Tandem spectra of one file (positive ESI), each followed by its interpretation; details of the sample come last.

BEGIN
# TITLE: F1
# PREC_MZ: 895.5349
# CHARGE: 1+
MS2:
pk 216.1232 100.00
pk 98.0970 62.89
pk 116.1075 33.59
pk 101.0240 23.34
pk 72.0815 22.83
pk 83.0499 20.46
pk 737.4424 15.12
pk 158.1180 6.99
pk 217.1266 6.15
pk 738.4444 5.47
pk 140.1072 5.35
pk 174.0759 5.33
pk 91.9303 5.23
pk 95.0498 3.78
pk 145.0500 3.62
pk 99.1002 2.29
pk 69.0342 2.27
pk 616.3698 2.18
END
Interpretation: Fragments with one fitting formula: 101.0240 C4H5O3+, 98.0970 C6H12N+, 72.0815 C4H10N+. Eluted at 2.0 min.

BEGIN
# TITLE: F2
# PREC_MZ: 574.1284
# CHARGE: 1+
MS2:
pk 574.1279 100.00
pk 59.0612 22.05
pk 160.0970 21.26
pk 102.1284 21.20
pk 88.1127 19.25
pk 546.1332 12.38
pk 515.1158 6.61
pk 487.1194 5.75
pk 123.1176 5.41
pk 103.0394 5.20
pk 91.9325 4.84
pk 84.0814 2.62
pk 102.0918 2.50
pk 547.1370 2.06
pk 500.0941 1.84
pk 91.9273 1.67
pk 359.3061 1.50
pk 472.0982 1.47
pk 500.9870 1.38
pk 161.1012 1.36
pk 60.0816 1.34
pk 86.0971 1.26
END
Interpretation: Mass differences fit CO to 546.1332. Fragments with one fitting formula: 123.1176 C9H15+, 103.0394 C4H7O3+, 102.1284 C6H16N+, 88.1127 C5H14N+, 86.0971 C5H12N+, 84.0814 C5H10N+, 60.0816 C3H10N+, 59.0612 C2H7N2+. Eluted at 2.0 min.

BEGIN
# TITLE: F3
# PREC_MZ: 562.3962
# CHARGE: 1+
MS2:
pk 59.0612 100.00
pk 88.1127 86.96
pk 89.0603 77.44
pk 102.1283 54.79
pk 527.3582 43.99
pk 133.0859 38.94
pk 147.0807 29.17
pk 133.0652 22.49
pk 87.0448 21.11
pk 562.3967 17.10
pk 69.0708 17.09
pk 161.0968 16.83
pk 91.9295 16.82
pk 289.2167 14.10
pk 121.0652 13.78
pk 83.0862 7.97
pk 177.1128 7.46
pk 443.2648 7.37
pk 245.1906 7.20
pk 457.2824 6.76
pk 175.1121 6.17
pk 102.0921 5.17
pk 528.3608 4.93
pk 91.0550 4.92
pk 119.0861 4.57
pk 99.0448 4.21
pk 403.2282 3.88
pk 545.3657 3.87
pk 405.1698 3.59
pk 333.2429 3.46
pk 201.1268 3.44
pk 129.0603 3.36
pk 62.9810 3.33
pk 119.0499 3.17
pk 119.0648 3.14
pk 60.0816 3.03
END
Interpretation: Mass differences fit H2O + NH3 to 527.3582. Fragments with one fitting formula: 102.1283 C6H16N+, 89.0603 C4H9O2+, 88.1127 C5H14N+, 87.0448 C4H7O2+, 83.0862 C6H11+, 69.0708 C5H9+, 59.0612 C2H7N2+. Possible markers: 89.0603 (polyethylene glycol unit). Eluted at 2.0 min.

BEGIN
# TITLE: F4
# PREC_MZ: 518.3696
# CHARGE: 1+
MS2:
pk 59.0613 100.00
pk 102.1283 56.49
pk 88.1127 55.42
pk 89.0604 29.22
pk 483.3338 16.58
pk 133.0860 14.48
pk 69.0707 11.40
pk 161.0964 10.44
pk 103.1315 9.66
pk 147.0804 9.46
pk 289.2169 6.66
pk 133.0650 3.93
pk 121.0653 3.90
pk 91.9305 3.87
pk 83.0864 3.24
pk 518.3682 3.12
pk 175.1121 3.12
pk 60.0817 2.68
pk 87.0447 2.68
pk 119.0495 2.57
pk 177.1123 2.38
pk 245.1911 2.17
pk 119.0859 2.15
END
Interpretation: Mass differences fit H2O + NH3 to 483.3338. Fragments with one fitting formula: 102.1283 C6H16N+, 89.0604 C4H9O2+, 88.1127 C5H14N+, 69.0707 C5H9+, 59.0613 C2H7N2+. Possible markers: 89.0604 (polyethylene glycol unit). Eluted at 2.0 min.

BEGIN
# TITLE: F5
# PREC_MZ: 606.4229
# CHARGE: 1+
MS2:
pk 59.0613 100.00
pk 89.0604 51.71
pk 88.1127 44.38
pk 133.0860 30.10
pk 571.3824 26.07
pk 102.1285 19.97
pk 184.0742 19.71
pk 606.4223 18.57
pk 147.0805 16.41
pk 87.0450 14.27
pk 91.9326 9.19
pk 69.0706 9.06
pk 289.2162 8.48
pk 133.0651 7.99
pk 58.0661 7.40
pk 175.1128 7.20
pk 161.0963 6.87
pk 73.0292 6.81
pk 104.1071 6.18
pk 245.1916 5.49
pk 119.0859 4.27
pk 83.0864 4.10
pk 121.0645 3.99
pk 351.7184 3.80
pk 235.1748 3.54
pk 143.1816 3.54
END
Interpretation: Fragments with one fitting formula: 104.1071 C5H14NO+, 102.1285 C6H16N+, 89.0604 C4H9O2+, 88.1127 C5H14N+, 87.0450 C4H7O2+, 73.0292 C3H5O2+, 69.0706 C5H9+, 59.0613 C2H7N2+, 58.0661 C3H8N+. Possible markers: 89.0604 (polyethylene glycol unit). Eluted at 2.0 min.

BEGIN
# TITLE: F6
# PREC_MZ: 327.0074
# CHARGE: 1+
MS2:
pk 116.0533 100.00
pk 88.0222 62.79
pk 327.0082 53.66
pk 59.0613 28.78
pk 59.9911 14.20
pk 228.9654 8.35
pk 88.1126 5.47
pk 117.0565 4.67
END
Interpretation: Fragments with one fitting formula: 88.1126 C5H14N+, 59.0613 C2H7N2+. Eluted at 2.2 min.

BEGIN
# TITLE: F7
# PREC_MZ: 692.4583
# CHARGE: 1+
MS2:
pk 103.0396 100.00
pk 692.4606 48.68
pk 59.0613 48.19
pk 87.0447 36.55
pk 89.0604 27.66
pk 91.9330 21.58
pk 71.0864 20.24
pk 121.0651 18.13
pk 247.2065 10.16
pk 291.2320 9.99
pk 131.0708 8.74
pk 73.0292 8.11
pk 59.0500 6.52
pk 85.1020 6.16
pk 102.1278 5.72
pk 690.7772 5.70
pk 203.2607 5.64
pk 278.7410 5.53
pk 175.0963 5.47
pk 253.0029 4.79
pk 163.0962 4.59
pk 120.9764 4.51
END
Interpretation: [M+NH4]+ of C35H62O12; a weak lead is CCCCCCCCCc1ccc(OCCOCCOCCOCCOCCOCCOCCOCCOCCOCC(=O)O)cc1 or something close to it. Eluted at 2.9 min.
Structure candidates for C35H62O12 [M+NH4]+, most likely first: 0.42 CCCCCCCCCc1ccc(OCCOCCOCCOCCOCCOCCOCCOCCOCCOCC(=O)O)cc1; 0.06 CCC(C)CCC(CC)c1ccc(OCCOCCOCCOCCOCCOCCOCCOCCOCCOCC(=O)O)cc1; 0.52 not listed
Peaks: 59.0500 C3H7O+; 71.0864 C5H11+; 73.0292 C3H5O2+; 85.1020 C6H13+; 87.0447 C4H7O2+; 89.0604 C4H9O2+; 103.0396 C4H7O3+; 120.9764 C2HO6+; 121.0651 C8H9O+; 131.0708 C6H11O3+; 163.0962 C7H15O4+; 175.0963 C8H15O4+; 247.2065 C17H27O+; 291.2320 C19H31O2+; 692.4606 C35H66NO12+ precursor

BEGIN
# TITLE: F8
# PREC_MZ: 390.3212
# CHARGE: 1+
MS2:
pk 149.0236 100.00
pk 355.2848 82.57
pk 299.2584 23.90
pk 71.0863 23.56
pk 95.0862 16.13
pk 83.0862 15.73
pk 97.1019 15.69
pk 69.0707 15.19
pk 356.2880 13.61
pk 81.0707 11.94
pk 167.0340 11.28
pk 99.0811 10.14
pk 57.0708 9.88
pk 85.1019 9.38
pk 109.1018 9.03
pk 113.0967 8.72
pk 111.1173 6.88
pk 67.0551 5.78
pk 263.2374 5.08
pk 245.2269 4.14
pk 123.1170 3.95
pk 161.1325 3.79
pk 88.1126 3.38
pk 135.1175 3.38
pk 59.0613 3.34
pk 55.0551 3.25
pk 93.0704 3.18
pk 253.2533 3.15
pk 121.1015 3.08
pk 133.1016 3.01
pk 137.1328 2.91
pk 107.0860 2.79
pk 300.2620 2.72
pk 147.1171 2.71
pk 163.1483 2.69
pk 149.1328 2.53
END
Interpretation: Likely formula C21H40O5 ([M+NH4]+, ion C21H44NO5+). Eluted at 3.0 min.
Peaks: 57.0708 C4H9+; 67.0551 C5H7+; 69.0707 C5H9+; 71.0863 C5H11+; 81.0707 C6H9+; 83.0862 C6H11+; 85.1019 C6H13+; 95.0862 C7H11+; 97.1019 C7H13+; 99.0811 C6H11O+; 109.1018 C8H13+; 111.1173 C8H15+; 113.0967 C7H13O+; 245.2269 C18H29+; 263.2374 C18H31O+; 299.2584 C18H35O3+ (loss of C3H9NO2); 355.2848 C21H39O4+ (loss of H2O + NH3)

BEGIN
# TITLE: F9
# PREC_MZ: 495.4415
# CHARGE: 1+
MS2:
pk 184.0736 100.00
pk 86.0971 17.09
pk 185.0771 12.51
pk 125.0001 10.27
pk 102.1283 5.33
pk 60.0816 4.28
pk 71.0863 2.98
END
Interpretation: Fragments with one fitting formula: 102.1283 C6H16N+, 86.0971 C5H12N+. Eluted at 3.5 min.

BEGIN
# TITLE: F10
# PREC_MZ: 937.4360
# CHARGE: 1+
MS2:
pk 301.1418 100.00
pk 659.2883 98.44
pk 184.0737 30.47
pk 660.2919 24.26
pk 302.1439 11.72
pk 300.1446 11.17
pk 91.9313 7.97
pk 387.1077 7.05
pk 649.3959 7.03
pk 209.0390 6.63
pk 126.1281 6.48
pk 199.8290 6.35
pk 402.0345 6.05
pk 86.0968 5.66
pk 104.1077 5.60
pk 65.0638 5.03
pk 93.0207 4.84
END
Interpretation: Fragments with one fitting formula: 126.1281 C8H16N+, 104.1077 C5H14NO+, 86.0968 C5H12N+. Eluted at 4.1 min.

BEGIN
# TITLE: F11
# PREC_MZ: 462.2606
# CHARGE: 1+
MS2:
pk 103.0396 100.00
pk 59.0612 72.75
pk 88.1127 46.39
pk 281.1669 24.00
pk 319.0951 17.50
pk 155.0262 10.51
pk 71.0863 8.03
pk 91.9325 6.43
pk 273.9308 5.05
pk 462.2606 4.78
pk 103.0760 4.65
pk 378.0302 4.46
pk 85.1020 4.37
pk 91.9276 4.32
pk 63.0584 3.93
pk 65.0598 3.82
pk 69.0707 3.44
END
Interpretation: Tentative composition C23H41ClNO6+. Eluted at 4.4 min.
Peaks: 71.0863 C5H11+; 85.1020 C6H13+; 103.0396 C4H7O3+; 103.0760 C5H11O2+; 155.0262 C8H8ClO+; 281.1669 C17H26ClO+; 319.0951 C14H20ClO6+; 462.2606 C23H41ClNO6+ precursor

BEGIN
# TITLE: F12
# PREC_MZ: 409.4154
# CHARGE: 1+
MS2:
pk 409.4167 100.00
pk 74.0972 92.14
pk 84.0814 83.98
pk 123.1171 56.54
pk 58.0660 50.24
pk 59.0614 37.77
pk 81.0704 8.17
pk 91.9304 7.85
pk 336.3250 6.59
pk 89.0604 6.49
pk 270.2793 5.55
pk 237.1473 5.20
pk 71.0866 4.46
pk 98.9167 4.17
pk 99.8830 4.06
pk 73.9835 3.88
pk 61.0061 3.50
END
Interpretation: Formula candidates: C26H53N2O+ 0.79. If right, neutral C26H52N2O, [M+H]+. Under C26H53N2O+: assigned ions: 336.3250 C22H42NO+, 270.2793 C17H36NO+, 123.1171 C9H15+, 84.0814 C5H10N+, 81.0704 C6H9+, 74.0972 C4H12N+, 71.0866 C5H11+, 59.0614 C2H7N2+, 58.0660 C3H8N+. Eluted at 4.8 min.

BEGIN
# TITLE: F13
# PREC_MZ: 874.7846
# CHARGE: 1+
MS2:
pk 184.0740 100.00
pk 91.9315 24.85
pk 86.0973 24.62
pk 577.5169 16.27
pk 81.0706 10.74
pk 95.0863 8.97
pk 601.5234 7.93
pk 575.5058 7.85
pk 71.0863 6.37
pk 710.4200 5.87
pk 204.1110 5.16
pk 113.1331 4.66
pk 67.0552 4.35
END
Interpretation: Fragments with one fitting formula: 95.0863 C7H11+, 86.0973 C5H12N+, 81.0706 C6H9+, 71.0863 C5H11+. Eluted at 9.0 min.

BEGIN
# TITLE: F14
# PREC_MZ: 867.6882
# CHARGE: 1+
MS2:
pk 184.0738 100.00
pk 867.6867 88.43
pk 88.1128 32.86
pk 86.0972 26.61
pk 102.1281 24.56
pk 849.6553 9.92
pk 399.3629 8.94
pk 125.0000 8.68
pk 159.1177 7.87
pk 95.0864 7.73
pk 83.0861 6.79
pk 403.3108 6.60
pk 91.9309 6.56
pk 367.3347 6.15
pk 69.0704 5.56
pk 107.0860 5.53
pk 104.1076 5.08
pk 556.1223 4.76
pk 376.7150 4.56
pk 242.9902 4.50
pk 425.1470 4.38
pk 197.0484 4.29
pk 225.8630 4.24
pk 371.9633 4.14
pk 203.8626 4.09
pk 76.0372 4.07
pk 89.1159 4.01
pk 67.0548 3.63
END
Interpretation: Fragments with one fitting formula: 159.1177 C12H15+, 107.0860 C8H11+, 104.1076 C5H14NO+, 102.1281 C6H16N+, 95.0864 C7H11+, 88.1128 C5H14N+, 86.0972 C5H12N+, 83.0861 C6H11+, 69.0704 C5H9+. Eluted at 16.1 min.

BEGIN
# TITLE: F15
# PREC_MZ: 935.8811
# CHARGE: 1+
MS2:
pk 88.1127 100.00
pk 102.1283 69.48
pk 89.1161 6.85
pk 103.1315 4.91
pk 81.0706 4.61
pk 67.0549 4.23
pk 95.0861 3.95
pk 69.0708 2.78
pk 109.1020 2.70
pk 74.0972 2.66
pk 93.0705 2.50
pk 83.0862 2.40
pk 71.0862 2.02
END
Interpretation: Fragments with one fitting formula: 102.1283 C6H16N+, 88.1127 C5H14N+. Eluted at 16.8 min.

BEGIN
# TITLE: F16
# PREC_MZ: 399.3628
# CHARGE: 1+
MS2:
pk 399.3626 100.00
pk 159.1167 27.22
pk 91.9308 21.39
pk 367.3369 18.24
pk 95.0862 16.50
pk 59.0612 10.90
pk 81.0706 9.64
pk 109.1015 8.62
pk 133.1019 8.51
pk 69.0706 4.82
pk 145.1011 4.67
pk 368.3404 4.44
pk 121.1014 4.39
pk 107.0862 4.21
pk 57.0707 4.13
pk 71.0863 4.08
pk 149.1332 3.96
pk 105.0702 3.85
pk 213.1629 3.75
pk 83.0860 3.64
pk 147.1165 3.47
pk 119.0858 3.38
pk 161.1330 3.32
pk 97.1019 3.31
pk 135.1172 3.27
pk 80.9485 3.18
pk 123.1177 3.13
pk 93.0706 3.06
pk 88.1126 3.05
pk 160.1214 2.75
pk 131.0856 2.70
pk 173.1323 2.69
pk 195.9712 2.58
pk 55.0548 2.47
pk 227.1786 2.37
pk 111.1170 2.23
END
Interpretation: Tentative composition C28H47O+. Likely class: Steroids and steroid derivatives. Eluted at 17.4 min.
Structure candidates for C28H46O [M+H]+, most likely first: 0.10 COC1CCC2(C)C(=CC=C3C2CCC2(C)C3CCC2C(C)CCCC(C)C)C1; 0.03 CCC(C)CCCC(C)C1CCC2C3=CCC4CC(=O)CCC4(C)C3CCC21C; 0.87 not listed
Peaks: 55.0548 C4H7+; 57.0707 C4H9+; 69.0706 C5H9+; 71.0863 C5H11+; 81.0706 C6H9+; 83.0860 C6H11+; 93.0706 C7H9+; 95.0862 C7H11+; 97.1019 C7H13+; 105.0702 C8H9+; 107.0862 C8H11+; 109.1015 C8H13+; 111.1170 C8H15+; 119.0858 C9H11+; 121.1014 C9H13+; 123.1177 C9H15+; 131.0856 C10H11+; 133.1019 C10H13+; 135.1172 C10H15+; 145.1011 C11H13+; 147.1165 C11H15+; 149.1332 C11H17+; 159.1167 C12H15+; 161.1330 C12H17+; 173.1323 C13H17+; 227.1786 C17H23+; 367.3369 C27H43+ (loss of CH4O); 399.3626 C28H47O+ precursor

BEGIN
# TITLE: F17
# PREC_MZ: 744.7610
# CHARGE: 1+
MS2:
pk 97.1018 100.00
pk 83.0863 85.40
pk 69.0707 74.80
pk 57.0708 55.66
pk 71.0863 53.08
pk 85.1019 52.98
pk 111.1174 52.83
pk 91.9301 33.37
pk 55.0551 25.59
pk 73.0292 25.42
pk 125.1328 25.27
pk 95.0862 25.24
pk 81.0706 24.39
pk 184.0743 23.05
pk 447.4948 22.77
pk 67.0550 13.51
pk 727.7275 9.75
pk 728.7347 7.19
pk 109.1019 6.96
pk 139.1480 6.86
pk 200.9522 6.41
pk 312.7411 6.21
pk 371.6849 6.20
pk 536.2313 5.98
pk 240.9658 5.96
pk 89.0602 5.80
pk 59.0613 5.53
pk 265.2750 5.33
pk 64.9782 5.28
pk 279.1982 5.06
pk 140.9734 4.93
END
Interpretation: Tentative composition C50H98NO2+. Eluted at 17.8 min.
Peaks: 55.0551 C4H7+; 57.0708 C4H9+; 67.0550 C5H7+; 69.0707 C5H9+; 71.0863 C5H11+; 73.0292 C3H5O2+; 81.0706 C6H9+; 83.0863 C6H11+; 85.1019 C6H13+; 95.0862 C7H11+; 97.1018 C7H13+; 109.1019 C8H13+; 111.1174 C8H15+; 125.1328 C9H17+; 139.1480 C10H19+; 447.4948 C32H63+; 728.7347 C49H94NO2+ (loss of CH4)

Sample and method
Organism or sample type: Homo sapiens
Mass spectrometer: Q-Exactive
Preparation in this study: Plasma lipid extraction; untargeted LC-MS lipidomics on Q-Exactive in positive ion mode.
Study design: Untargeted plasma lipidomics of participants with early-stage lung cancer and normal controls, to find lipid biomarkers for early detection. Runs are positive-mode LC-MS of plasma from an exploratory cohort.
Material: plasma
Method: positive mode LC-MS, Q-Exactive
Clinical group: early-stage lung cancer
Title: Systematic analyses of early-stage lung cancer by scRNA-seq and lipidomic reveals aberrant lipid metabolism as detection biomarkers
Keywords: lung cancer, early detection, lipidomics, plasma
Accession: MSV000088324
